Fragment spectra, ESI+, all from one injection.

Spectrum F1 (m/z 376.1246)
79.054:6[C6H7+] 85.028:7[C4H5O2+] 93.070:16[C7H9+] 111.044:36[C6H7O2+] 114.066:13 119.086:10[C9H11+] 123.044:20[C7H7O2+] 137.060:14[C8H9O2+] 137.096:8[C9H13O+] 139.075:17[C8H11O2+] 141.018:9[C6H5O4+] 147.080:6[C10H11O+] 165.054:15[C9H9O3+] 165.091:33[C10H13O2+] 183.065:100[C9H11O4+] 183.101:4 199.096:4 200.071:15[C12H10NO2+]
Interpretation: C15H22NO10+; most likely C15H18O10 as [M+NH4]+. No structure assigned. Confidence 0.90. It comes off at 1.8 min.

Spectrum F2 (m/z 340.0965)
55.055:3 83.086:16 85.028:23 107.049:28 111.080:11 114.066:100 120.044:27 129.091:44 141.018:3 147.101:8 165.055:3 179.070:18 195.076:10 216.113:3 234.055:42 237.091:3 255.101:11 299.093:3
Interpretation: Fragments with one fitting formula: 147.101 C7H15O3+, 129.091 C7H13O2+, 114.066 C4H8N3O+, 111.080 C7H11O+, 107.049 C7H7O+, 85.028 C4H5O2+, 83.086 C6H11+. Candidate ion formulas, none certain: C14H18N3O5S+ 0.29. It comes off at 1.9 min.

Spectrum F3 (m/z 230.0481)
61.040:5 70.065:67[C4H8N+] 71.069:4 126.091:5[C7H12NO+] 158.096:10 158.988:13 166.032:21[C8H8NOS+ (loss of CH2O2 + H2O)] 170.027:7[C7H8NO2S+ (loss of C2H4O2)] 181.097:16 184.042:5[C8H10NO2S+ (loss of CH2O2)] 184.115:4 185.129:7 188.070:4 194.027:16[C9H8NO2S+ (loss of 2 H2O)] 201.009:6 212.038:100[C9H10NO3S+ (loss of H2O)] 213.041:4 230.048:15[C9H12NO4S+ (precursor)]
Interpretation: Ion formula probably C9H12NO4S+. Confidence 0.63. It comes off at 1.9 min.

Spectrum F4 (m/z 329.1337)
56.050:11[C3H6N+] 85.028:12[C4H5O2+] 162.112:16[C7H16NO3+] 166.053:28[C11H6N2+•] 168.102:87[C9H14NO2+] 174.091:26[C11H12NO+] 176.094:14[C10H12N2O+•] 186.113:16[C9H16NO3+] 189.102:11[C11H13N2O+] 199.028:12 205.097:12[C11H13N2O2+] 211.072:10[C9H11N2O4+] 220.097:94[C12H14NO3+] 233.092:23[C12H13N2O3+ (loss of C2H8O4)] 253.118:25[C12H17N2O4+ (loss of C2H4O3)] 279.097:100[C13H15N2O5+ (loss of CH6O2)] 284.095:23 329.135:23[C14H21N2O7+ (precursor)]
Interpretation: Ion formula probably C14H21N2O7+. Confidence 0.61. It comes off at 2.0 min.

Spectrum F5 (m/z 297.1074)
61.040:90 70.029:12[C3H4NO+] 84.081:7[C5H10N+] 88.039:37[C3H6NO2+] 114.066:12 125.047:8 126.022:7 130.050:22[C5H8NO3+] 140.071:63[C7H10NO2+] 158.045:24[C6H8NO4+] 166.050:20[C8H8NO3+] 177.042:4 192.065:48[C10H10NO3+] 192.139:10 216.113:100 217.117:24 220.061:30[C11H10NO4+ (loss of C2H7NO2)] 238.070:11[C11H12NO5+ (loss of C2H5NO)]
Interpretation: C13H17N2O6+; most likely C13H16N2O6 as [M+H]+. No structure assigned. Confidence 0.83. It comes off at 2.0 min.

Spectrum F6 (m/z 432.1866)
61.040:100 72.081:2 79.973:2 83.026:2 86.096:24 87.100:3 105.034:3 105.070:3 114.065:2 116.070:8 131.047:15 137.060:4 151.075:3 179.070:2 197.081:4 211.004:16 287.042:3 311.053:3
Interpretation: Fragments with one fitting formula: 116.070 C5H10NO2+, 86.096 C5H12N+. It comes off at 2.0 min.

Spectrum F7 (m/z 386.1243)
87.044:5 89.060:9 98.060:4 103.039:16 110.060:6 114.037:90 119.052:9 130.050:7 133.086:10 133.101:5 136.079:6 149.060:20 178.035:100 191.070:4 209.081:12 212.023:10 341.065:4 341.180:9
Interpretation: Fragments with one fitting formula: 133.101 C10H13+, 133.086 C6H13O3+, 130.050 C5H8NO3+, 110.060 C6H8NO+, 103.039 C4H7O3+, 89.060 C4H9O2+. Candidate ion formulas, none certain: C15H25NNaO7S+ 0.08. It comes off at 2.2 min.

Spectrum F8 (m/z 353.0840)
57.070:14[C4H9+] 74.006:12[C2H4NS+] 85.029:10[C4H5O2+] 85.065:6[C5H9O+] 99.080:6[C6H11O+] 114.066:11 120.011:9[C3H6NO2S+] 130.065:10[C9H8N+] 141.091:13[C8H13O2+] 143.107:8[C8H15O2+] 159.102:7[C8H15O3+] 177.052:100[C6H13N2S2+] 178.050:32[C9H8NO3+] 199.022:6 204.069:8[C8H14NO3S+] 232.064:33[C9H14NO4S+] 241.031:6[C6H13N2O4S2+] 353.083:15[C12H21N2O6S2+ (precursor)]
Interpretation: C12H21N2O6S2+; most likely C12H20N2O6S2 as [M+H]+. No structure assigned. Class: Carboxylic acids and derivatives. A better scan would help confirm this. Confidence 0.85. It comes off at 2.3 min.

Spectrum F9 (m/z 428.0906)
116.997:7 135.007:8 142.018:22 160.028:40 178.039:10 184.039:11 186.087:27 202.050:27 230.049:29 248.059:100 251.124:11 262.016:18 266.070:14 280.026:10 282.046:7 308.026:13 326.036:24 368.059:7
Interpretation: Reads as calcium adduct ion (CaC16H24N2O7S+). Confidence 0.58. It comes off at 2.6 min.

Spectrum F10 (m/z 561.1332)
123.053:11[C4H8N2NaO+] 129.031:2 151.048:5[C5H8N2NaO2+] 152.032:9[C5H7NNaO3+] 169.058:8[C5H10N2NaO3+] 177.051:2 186.020:11[C5H9NNaO3S+] 260.089:2 262.105:10[C12H17NNaO4+] 279.131:100[C12H20N2NaO4+] 280.134:3 283.114:6 288.083:9 292.061:59 293.064:4 301.114:6 305.110:89 306.113:3
Interpretation: Ion formula probably C24H30N2NaO8S2+. Another ion of the same compound would help confirm this. Confidence 0.62. It comes off at 2.6 min.

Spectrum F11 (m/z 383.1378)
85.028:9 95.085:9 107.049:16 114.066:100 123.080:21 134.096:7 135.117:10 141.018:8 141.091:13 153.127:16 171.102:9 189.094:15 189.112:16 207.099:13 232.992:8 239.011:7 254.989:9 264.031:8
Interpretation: Fragments with one fitting formula: 171.102 C9H15O3+, 153.127 C10H17O+, 141.091 C8H13O2+, 135.117 C10H15+, 134.096 C9H12N+, 123.080 C8H11O+, 114.066 C4H8N3O+, 107.049 C7H7O+, 95.085 C7H11+, 85.028 C4H5O2+. Candidate ion formulas, none certain: C16H23N4O5S+ 0.23. It comes off at 2.6 min.

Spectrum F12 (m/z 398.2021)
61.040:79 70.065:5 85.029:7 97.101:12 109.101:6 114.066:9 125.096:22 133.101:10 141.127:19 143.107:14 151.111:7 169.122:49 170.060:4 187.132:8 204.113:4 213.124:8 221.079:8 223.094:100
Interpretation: C16H32NO10+; most likely C16H28O10 as [M+NH4]+. No structure assigned. Some main peaks are unassigned, so the spectrum may be mixed. It comes off at 2.9 min.

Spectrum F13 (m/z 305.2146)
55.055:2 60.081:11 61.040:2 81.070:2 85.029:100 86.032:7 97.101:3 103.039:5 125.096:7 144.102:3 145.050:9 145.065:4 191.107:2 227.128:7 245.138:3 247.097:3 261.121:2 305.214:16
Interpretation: A weak lead: CAR 8:0;O, C15H29NO5, [M+H]+. The selected precursor is its M+1 isotope peak. Confidence 0.52. It comes off at 3.0 min.

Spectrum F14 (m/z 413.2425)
84.081:6[C5H10N+] 85.029:15[C4H5O2+] 107.049:28[C7H7O+] 120.081:5[C8H10N+] 122.096:21[C8H12N+] 164.107:11[C10H14NO+] 170.060:35[C11H8NO+] 171.063:7 176.107:4[C11H14NO+] 182.118:100[C10H16NO2+] 183.121:6 247.181:25[C15H23N2O+] 283.133:5[C18H19O3+] 289.191:4[C17H25N2O2+] 307.201:51[C17H27N2O3+] 308.204:4 332.243:12 333.246:4
Interpretation: Ion formula probably C24H33N2O4+. Confidence 0.79. It comes off at 3.2 min.

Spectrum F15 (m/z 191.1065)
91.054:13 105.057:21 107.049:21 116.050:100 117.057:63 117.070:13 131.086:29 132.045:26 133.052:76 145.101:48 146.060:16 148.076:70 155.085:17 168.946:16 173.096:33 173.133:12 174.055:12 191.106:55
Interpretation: Composition C12H15O2+; not identified further. Some main peaks are unassigned, so the spectrum may be mixed. It comes off at 3.2 min.

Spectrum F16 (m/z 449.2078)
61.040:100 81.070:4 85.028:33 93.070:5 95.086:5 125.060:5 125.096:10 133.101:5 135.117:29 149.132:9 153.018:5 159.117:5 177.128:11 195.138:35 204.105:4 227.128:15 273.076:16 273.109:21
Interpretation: Fragments with one fitting formula: 149.132 C11H17+, 135.117 C10H15+, 133.101 C10H13+, 125.096 C8H13O+, 95.086 C7H11+, 93.070 C7H9+, 85.028 C4H5O2+. Candidate ion formulas, none certain: C21H34N2NaO5S+ 0.10. It comes off at 3.3 min.

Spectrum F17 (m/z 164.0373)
69.034:8[C4H5O+ (loss of CH5NO2S)] 76.022:36[C2H6NS+ (loss of C3H4O3)] 84.960:21 91.054:8 100.076:32[C5H10NO+ (loss of O2S)] 102.970:6 105.000:11[C3H5O2S+ (loss of C2H5NO)] 118.032:7[C4H8NOS+ (loss of CH2O2)] 119.086:9 122.027:74[C3H8NO2S+ (loss of C2H2O)] 122.060:7 135.008:8 136.076:8 137.096:6 139.029:8 139.982:9 141.025:100 147.044:9
Interpretation: C5H10NO3S+; most likely C5H9NO3S as [M+H]+. No structure assigned. Confidence 0.94. It comes off at 3.6 min.
Chance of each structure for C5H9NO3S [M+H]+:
N-acetyl-l-cysteine, CC(=O)NC(CS)C(=O)O: 13%
not listed: 87%

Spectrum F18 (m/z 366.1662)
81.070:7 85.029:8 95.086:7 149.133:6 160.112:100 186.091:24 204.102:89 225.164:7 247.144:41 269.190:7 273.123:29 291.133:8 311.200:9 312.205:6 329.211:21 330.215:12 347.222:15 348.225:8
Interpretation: Fragments with one fitting formula: 160.112 C11H14N+, 149.133 C11H17+, 95.086 C7H11+, 85.029 C4H5O2+, 81.070 C6H9+. Candidate ion formulas, none certain: C17H24N3O6+ 0.18. It comes off at 3.7 min.

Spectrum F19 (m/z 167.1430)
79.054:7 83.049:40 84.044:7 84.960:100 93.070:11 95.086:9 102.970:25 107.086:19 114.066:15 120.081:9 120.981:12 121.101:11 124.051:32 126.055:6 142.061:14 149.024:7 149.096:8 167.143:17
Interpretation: Ion formula probably C11H19O+. Possibly formed in the source. It comes off at 3.8 min.

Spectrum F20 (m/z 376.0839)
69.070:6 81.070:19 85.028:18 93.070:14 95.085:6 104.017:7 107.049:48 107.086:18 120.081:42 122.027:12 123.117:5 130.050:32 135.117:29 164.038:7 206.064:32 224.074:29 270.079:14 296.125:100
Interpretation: Fragments with one fitting formula: 135.117 C10H15+, 130.050 C5H8NO3+, 123.117 C9H15+, 120.081 C8H10N+, 107.086 C8H11+, 107.049 C7H7O+, 95.085 C7H11+, 93.070 C7H9+, 85.028 C4H5O2+, 81.070 C6H9+, 69.070 C5H9+. It comes off at 3.9 min.

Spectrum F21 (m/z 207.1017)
81.034:38[C5H5O+] 84.960:86 91.054:20[C7H7+] 102.970:22 105.070:19[C8H9+] 119.086:19[C9H11+ (loss of C3H4O3)] 123.044:62[C7H7O2+ (loss of C5H8O)] 125.096:22[C8H13O+ (loss of C4H2O2)] 143.997:38 147.080:31[C10H11O+ (loss of C2H4O2)] 147.117:37 149.071:22 149.096:21[C10H13O+ (loss of C2H2O2)] 161.096:21[C11H13O+ (loss of CH2O2)] 165.055:100[C9H9O3+ (loss of C3H6)] 165.091:52[C10H13O2+ (loss of C2H2O)] 190.107:18 207.100:43[C12H15O3+ (precursor)]
Interpretation: C12H15O3+; most likely C12H14O3 as [M+H]+. No structure assigned. Confidence 0.86. It comes off at 3.9 min.

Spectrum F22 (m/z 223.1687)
67.055:11[C5H7+] 81.070:14[C6H9+] 93.070:19[C7H9+] 95.086:15[C7H11+] 107.085:18[C8H11+] 109.101:12[C8H13+] 121.065:75[C8H9O+] 121.101:20[C9H13+] 145.101:9[C11H13+ (loss of C3H10O2)] 149.133:11[C11H17+ (loss of C3H6O2)] 163.003:9 163.112:19[C11H15O+ (loss of C3H8O)] 163.148:10[C12H19+ (loss of C2H4O2)] 167.070:100 178.098:18 194.093:10 205.158:9[C14H21O+ (loss of H2O)] 223.167:8[C14H23O2+ (precursor)]
Interpretation: C14H23O2+; most likely C14H22O2 as [M+H]+. No structure assigned. Confidence 0.84. It comes off at 4.0 min.

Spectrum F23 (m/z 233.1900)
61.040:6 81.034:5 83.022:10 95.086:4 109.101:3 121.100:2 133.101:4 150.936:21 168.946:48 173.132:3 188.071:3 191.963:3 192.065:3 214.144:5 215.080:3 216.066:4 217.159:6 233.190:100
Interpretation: Ion formula probably C16H25O+. Another ion of the same compound would help confirm this. It comes off at 4.5 min.

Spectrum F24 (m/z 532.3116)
55.055:2 60.081:11[C3H10N+] 61.040:4 69.070:3 81.070:3 83.086:8[C6H11+] 85.029:100[C4H5O2+] 97.101:14[C7H13+] 111.117:3 121.101:2 141.018:3 144.102:2 177.164:7[C13H21+] 195.174:7[C13H23O+] 297.206:15[C17H29O4+] 356.280:98[C20H38NO4+] 357.284:10 532.310:14[C26H46NO10+ (precursor)]
Interpretation: Ion formula probably C26H46NO10+. Confidence 0.74. It comes off at 4.8 min.

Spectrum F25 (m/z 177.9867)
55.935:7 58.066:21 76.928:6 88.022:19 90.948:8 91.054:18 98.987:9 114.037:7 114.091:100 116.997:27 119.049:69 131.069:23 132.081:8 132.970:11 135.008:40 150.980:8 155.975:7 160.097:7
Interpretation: Not annotated. It comes off at 5.3 min.

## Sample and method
Organism or sample type: Homo sapiens
Mass spectrometer: Q Exactive
Study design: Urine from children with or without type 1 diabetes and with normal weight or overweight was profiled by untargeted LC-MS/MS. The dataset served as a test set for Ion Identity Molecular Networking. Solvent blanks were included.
Method: C18 RP-UHPLC, positive mode, Q Exactive
Material: urine
Clinical group: type 1 diabetes, overweight
Project: IIN - Seed Urine Data
Repository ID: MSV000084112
